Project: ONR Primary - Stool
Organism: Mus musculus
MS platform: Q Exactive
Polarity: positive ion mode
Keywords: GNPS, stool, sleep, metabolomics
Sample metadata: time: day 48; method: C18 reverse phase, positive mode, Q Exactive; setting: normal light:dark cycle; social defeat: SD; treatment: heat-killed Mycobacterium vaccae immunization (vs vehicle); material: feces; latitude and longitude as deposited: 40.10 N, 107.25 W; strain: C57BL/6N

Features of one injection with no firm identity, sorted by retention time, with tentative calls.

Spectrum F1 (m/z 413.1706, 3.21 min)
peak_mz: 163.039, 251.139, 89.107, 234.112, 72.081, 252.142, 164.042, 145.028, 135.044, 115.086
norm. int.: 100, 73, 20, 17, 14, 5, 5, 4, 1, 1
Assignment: Tentatively Dicaffeoylputrescine, O=C(C=Cc1ccc(O)c(O)c1)NCCCCNC(=O)C=Cc1ccc(O)c(O)c1 (C22H24N2O6, [M+H]+). Likely class: Cinnamic acids and derivatives.
Assigned peaks: 251.139: C13H19N2O3+ loss of C9H6O3; 234.112: C13H16NO3+ loss of C9H9NO3; 163.039: C9H7O3+; 145.028: C9H5O2+; 89.107: C4H13N2+; 72.081: C4H10N+
Ranked candidates for C22H24N2O6 [M+H]+: Dicaffeoylputrescine, O=C(C=Cc1ccc(O)c(O)c1)NCCCCNC(=O)C=Cc1ccc(O)c(O)c1 0.65; not listed 0.35

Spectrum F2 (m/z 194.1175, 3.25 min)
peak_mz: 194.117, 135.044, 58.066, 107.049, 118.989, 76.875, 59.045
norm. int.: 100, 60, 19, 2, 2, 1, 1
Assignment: Tentatively (4-carboxyphenyl)methyl-trimethylazanium, C[N+](C)(C)Cc1ccc(C(=O)O)cc1 (C11H16NO2, [M]+).
Assigned peaks: 194.117: precursor; 135.044: C8H7O2+ loss of C3H9N; 58.066: C3H8N+ loss of C8H8O2
Ranked candidates for C11H16NO2 [M]+: (4-carboxyphenyl)methyl-trimethylazanium, C[N+](C)(C)Cc1ccc(C(=O)O)cc1 0.58; (3-carboxyphenyl)methyl-trimethylazanium, C[N+](C)(C)Cc1cccc(C(=O)O)c1 0.06; not listed 0.36

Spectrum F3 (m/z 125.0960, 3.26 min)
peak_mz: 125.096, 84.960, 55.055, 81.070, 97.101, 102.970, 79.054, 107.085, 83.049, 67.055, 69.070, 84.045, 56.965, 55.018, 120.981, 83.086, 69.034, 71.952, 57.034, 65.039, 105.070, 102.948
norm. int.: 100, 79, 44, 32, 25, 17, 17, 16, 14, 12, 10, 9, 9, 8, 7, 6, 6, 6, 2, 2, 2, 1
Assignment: Likely formula C8H12O ([M+H]+, ion C8H13O+).
Assigned peaks: 125.096: precursor; 107.085: C8H11+ loss of H2O; 97.101: C7H13+ loss of CO; 83.086: C6H11+ loss of C2H2O; 83.049: C5H7O+ loss of C3H6; 81.070: C6H9+ loss of C2H4O; 79.054: C6H7+ loss of C2H6O; 69.070: C5H9+ loss of C3H4O; 69.034: C4H5O+ loss of C4H8; 67.055: C5H7+ loss of C3H6O; 55.055: C4H7+ loss of C4H6O; 55.018: C3H3O+ loss of C5H10

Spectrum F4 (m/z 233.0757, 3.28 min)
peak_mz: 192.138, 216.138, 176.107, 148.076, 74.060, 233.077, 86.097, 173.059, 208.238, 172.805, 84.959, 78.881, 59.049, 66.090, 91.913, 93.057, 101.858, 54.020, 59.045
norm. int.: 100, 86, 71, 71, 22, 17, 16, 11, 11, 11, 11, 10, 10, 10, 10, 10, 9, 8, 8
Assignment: Small ions: 74.060 C3H8NO+, 59.049 C3H7O+.

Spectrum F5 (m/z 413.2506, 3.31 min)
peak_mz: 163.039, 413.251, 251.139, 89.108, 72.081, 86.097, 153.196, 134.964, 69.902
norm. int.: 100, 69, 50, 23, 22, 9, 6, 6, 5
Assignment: Small ions: 89.108 C4H13N2+, 86.097 C5H12N+, 72.081 C4H10N+.

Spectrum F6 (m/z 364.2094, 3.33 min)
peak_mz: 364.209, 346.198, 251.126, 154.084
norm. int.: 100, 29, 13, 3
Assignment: Likely formula C18H31NO5 ([M+Na]+, ion C18H31NNaO5+).
Assigned peaks: 364.209: precursor; 346.198: C18H29NNaO4+ loss of H2O; 251.126: C12H20NaO4+ loss of C6H11NO; 154.084: C6H13NNaO2+

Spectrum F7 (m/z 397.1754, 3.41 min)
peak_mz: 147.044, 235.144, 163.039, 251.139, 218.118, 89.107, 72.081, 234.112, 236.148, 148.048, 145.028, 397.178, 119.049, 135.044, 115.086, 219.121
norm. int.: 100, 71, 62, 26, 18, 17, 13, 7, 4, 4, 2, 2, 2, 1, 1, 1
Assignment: [M+H]+ of C22H24N2O5, probably O=C(C=Cc1ccc(O)cc1)NCCCCNC(=O)C=Cc1ccc(O)c(O)c1. Likely class: Cinnamic acids and derivatives.
Assigned peaks: 397.178: precursor; 251.139: C13H19N2O3+ loss of C9H6O2; 235.144: C13H19N2O2+ loss of C9H6O3; 234.112: C13H16NO3+ loss of C9H9NO2; 218.118: C13H16NO2+ loss of C9H9NO3; 163.039: C9H7O3+ caffeoyl acylium; 147.044: C9H7O2+ coumaroyl acylium; 89.107: C4H13N2+; 72.081: C4H10N+
Ranked candidates for C22H24N2O5 [M+H]+: O=C(C=Cc1ccc(O)cc1)NCCCCNC(=O)C=Cc1ccc(O)c(O)c1 0.75; not listed 0.25

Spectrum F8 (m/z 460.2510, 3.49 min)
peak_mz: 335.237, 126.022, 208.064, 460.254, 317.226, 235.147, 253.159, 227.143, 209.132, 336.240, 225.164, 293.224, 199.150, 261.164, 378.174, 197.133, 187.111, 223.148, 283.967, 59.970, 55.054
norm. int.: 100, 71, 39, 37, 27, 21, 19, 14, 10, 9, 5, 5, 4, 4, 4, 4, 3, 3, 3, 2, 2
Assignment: Ion formula probably C26H38NO4S+.
Assigned peaks: 460.254: precursor; 335.237: C24H31O+ loss of C2H7NO3S; 317.226: C24H29+ loss of C2H9NO4S; 253.159: C18H21O+; 235.147: C18H19+; 227.143: C16H19O+; 225.164: C17H21+; 209.132: C16H17+; 208.064: C7H14NO4S+; 126.022: C2H8NO3S+
Ranked candidates for C26H41NO6S [M+H-2H2O]+: CC(CCC(=O)NCCS(=O)(=O)O)C1CCC2C3C(=O)CC4CC(O)CCC4(C)C3C=CC12C (in silico) 0.12; not listed 0.88

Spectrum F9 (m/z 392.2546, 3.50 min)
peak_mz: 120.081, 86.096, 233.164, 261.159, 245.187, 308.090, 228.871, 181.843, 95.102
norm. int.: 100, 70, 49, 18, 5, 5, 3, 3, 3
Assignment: [M+H]+ of C21H33N3O4; a weak lead is Phe-Leu-Ile, CCC(C)C(NC(=O)C(CC(C)C)NC(=O)C(N)Cc1ccccc1)C(=O)O or something close to it. Likely class: Polypeptides.
Assigned peaks: 261.159: C15H21N2O2+ loss of C6H13NO2; 245.187: C12H25N2O3+ loss of C9H9NO; 233.164: C14H21N2O+ loss of C7H13NO3; 120.081: C8H10N+; 86.096: C5H12N+

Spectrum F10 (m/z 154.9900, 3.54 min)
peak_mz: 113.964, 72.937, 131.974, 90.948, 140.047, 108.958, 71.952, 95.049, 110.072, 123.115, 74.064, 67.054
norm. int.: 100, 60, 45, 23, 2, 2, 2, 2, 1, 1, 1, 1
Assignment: Likely inorganic or metal-containing ion.

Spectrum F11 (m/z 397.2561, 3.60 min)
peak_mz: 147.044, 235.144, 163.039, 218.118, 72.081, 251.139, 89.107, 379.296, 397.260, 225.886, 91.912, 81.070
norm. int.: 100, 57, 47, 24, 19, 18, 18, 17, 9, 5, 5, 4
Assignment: Small ions: 89.107 C4H13N2+, 72.081 C4H10N+.

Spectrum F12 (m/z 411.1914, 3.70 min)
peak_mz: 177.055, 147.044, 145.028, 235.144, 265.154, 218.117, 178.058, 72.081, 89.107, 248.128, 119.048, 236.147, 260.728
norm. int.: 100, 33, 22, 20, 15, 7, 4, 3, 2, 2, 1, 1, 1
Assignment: [M+H]+ of C23H26N2O5, probably COc1cc(C=CC(=O)NCCCCNC(=O)C=Cc2ccc(O)cc2)ccc1O. Likely class: Cinnamic acids and derivatives.
Assigned peaks: 265.154: C14H21N2O3+ loss of C9H6O2; 235.144: C13H19N2O2+ loss of C10H8O3; 218.117: C13H16NO2+ loss of C10H11NO3; 177.055: C10H9O3+ feruloyl acylium; 147.044: C9H7O2+ coumaroyl acylium; 145.028: C9H5O2+
Ranked candidates for C23H26N2O5 [M+H]+: COc1cc(C=CC(=O)NCCCCNC(=O)C=Cc2ccc(O)cc2)ccc1O 0.73; Coumaroyl feruloylputrescine, COc1cc(C=CC(=O)N(CCCCN)C(=O)C=Cc2ccc(O)cc2)ccc1O 0.04; not listed 0.23

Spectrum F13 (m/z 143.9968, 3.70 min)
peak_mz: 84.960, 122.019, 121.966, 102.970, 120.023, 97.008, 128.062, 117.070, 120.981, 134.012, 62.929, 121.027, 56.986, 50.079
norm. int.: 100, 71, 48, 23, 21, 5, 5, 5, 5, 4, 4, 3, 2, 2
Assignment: Likely inorganic or metal-containing ion. This scan alone may not settle the call.

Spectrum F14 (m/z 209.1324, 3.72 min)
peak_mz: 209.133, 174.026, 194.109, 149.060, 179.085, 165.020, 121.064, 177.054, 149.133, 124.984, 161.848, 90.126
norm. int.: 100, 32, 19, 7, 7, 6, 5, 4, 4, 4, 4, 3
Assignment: The ion is C16H17+. This scan alone may not settle the call.

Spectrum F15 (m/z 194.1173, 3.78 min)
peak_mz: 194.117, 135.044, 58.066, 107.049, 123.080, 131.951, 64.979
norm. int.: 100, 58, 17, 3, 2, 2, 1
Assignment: Tentatively (4-carboxyphenyl)methyl-trimethylazanium, C[N+](C)(C)Cc1ccc(C(=O)O)cc1 (C11H16NO2, [M]+).
Assigned peaks: 194.117: precursor; 135.044: C8H7O2+ loss of C3H9N; 123.080: C8H11O+ loss of C3H5NO; 107.049: C7H7O+ loss of C4H9NO; 58.066: C3H8N+ loss of C8H8O2
Ranked candidates for C11H16NO2 [M]+: (4-carboxyphenyl)methyl-trimethylazanium, C[N+](C)(C)Cc1ccc(C(=O)O)cc1 0.58; (3-carboxyphenyl)methyl-trimethylazanium, C[N+](C)(C)Cc1cccc(C(=O)O)c1 0.06; not listed 0.36
